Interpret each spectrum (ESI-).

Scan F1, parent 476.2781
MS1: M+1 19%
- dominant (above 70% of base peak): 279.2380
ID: Ion formula probably C23H43NO7P-. A better scan would help confirm this. Retention time: 4801 s. Collision energy 35.

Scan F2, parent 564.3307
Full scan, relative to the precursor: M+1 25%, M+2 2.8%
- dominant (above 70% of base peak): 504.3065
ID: Composition C27H51NO9P-; not identified further. A better scan would help confirm this. Retention time: 4823 s. Collision energy 35.

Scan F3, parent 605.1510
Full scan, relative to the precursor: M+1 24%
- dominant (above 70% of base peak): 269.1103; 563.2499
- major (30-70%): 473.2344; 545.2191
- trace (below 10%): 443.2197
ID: Composition C28H29O15-; not identified further. A better scan would help confirm this. Some main peaks are unassigned, so the spectrum may be mixed. Retention time: 4798 s. Collision energy 35.

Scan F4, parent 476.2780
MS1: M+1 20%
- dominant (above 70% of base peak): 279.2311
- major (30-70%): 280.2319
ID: Ion formula probably C23H43NO7P-. Retention time: 4798 s. Collision energy 35.

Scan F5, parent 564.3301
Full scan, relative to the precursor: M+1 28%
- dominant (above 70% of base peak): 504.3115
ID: C27H51NO9P-; most likely C26H50NO7P as [M+HCOO]-. No structure assigned. Class: Glycerophospholipids. A better scan would help confirm this. (p = 0.76). Retention time: 4844 s. Collision energy 35.
Peak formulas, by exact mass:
- m/z 504.3115 C25H47NO7P- loss of C2H4O2

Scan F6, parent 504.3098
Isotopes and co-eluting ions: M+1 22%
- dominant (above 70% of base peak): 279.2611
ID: Ion formula probably C25H47NO7P-. Another ion of the same compound would help confirm this. Retention time: 4826 s. Collision energy 35.

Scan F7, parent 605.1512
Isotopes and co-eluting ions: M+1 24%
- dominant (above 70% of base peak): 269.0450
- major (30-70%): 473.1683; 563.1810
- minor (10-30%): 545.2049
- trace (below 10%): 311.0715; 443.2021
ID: Composition C28H29O15-; not identified further. A better scan would help confirm this. Some main peaks are unassigned, so the spectrum may be mixed. Retention time: 4758 s. Collision energy 35.

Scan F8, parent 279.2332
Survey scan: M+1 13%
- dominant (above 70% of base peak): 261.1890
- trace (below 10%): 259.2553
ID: Ion formula probably C18H31O2-. Some main peaks are unassigned, so the spectrum may be mixed. Retention time: 4781 s. Collision energy 35.

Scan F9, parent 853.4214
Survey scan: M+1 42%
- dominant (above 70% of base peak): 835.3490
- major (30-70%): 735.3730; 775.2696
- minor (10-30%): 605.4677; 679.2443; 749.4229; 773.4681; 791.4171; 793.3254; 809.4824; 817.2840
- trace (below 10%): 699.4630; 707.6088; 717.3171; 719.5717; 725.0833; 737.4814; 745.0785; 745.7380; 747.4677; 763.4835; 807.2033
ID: Ion formula probably C43H65O17-. A better scan would help confirm this. Some main peaks are unassigned, so the spectrum may be mixed. Retention time: 4807 s. Collision energy 35.

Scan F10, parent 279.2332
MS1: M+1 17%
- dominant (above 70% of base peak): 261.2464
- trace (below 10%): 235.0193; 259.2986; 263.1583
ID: Ion formula probably C18H31O2-. Some main peaks are unassigned, so the spectrum may be mixed. Retention time: 4836 s. Collision energy 35.

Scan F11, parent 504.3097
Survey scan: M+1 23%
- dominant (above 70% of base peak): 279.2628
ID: Ion formula probably C25H47NO7P-. Another ion of the same compound would help confirm this. Retention time: 4829 s. Collision energy 35.

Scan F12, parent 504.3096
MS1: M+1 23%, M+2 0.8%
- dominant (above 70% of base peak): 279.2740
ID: Composition C25H47NO7P-; not identified further. A better scan would help confirm this. Retention time: 4832 s. Collision energy 35.

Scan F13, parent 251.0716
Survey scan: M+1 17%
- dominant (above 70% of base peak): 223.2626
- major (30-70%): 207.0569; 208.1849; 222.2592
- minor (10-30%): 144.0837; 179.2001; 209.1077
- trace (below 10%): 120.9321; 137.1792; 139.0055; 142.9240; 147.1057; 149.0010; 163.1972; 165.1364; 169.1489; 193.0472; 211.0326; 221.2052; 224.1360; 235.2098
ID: Ion formula probably C16H11O3-. A better scan would help confirm this. Retention time: 4824 s. Collision energy 35.

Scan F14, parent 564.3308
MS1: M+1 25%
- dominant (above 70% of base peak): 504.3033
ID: Composition C27H51NO9P-; not identified further. A better scan would help confirm this. Some main peaks are unassigned, so the spectrum may be mixed. Retention time: 4820 s. Collision energy 35.

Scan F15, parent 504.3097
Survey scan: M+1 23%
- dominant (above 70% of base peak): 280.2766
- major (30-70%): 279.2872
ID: C25H47NO7P-; most likely C25H48NO7P as [M-H]-. No structure assigned. Class: Glycerophospholipids. A better scan would help confirm this. (p = 0.92). Retention time: 4836 s. Collision energy 35.
Ranked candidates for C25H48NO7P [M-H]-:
- CCCCCC=CCC=CCCCCCCCC(=O)OCC(O)COP(=O)(O)OCCN(C)C (in silico) (12%)
- CCCCCC=CCC=CCCCCCCCC(=O)OC(CO)COP(=O)(O)OCCN(C)C (12%)
- other (76%)

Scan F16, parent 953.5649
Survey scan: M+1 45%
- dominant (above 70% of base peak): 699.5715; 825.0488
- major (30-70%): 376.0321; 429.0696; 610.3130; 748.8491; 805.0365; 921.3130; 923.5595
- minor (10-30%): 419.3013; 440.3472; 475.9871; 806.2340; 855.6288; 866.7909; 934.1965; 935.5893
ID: Ion formula probably C46H87N2O14P2-. Another ion of the same compound would help confirm this. Retention time: 4779 s. Collision energy 35.

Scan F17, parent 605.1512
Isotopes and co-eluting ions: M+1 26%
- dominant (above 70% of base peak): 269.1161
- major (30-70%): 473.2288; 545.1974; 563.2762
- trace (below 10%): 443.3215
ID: Composition C28H29O15-; not identified further. A better scan would help confirm this. Some main peaks are unassigned, so the spectrum may be mixed. Retention time: 4820 s. Collision energy 35.

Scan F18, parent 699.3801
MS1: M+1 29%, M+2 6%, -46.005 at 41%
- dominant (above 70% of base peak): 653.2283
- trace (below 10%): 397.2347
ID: Ion formula probably C32H59O16-. Another ion of the same compound would help confirm this. Some main peaks are unassigned, so the spectrum may be mixed. Retention time: 4760 s. Collision energy 35.

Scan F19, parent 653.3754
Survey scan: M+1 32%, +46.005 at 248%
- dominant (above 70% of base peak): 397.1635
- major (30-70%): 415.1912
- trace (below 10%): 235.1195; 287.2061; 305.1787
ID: Ion formula probably C31H57O14-. A better scan would help confirm this. Some main peaks are unassigned, so the spectrum may be mixed. Retention time: 4763 s. Collision energy 35.

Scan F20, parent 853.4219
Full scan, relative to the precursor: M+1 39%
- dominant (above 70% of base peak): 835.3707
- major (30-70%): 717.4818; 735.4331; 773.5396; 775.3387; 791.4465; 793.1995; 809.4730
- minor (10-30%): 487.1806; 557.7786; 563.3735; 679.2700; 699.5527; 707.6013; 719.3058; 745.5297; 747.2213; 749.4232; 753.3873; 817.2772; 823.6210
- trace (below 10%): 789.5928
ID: Ion formula probably C43H65O17-. Some main peaks are unassigned, so the spectrum may be mixed. Retention time: 4782 s. Collision energy 35.

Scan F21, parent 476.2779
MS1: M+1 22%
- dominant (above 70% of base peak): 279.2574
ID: Tentatively the lipid LPE 18:2 (C23H44NO7P, [M-H]-). A better scan would help confirm this. (p = 0.67). Retention time: 4795 s. Collision energy 35.

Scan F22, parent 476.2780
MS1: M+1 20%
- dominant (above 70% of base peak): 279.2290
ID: Ion formula probably C23H43NO7P-. A better scan would help confirm this. Retention time: 4798 s. Collision energy 35.

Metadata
Listed for the study as a whole: Petroselinum crispum, blank sample
Acquired on: LTQ-FT (Thermo Fisher Scientific)
Sample: cultivar: Paramount; organism: Petroselinum crispum; tissue: shoot; treatment: greenhouse grown, 34S labeled
Project: LC-MS analysis of parsley
Repository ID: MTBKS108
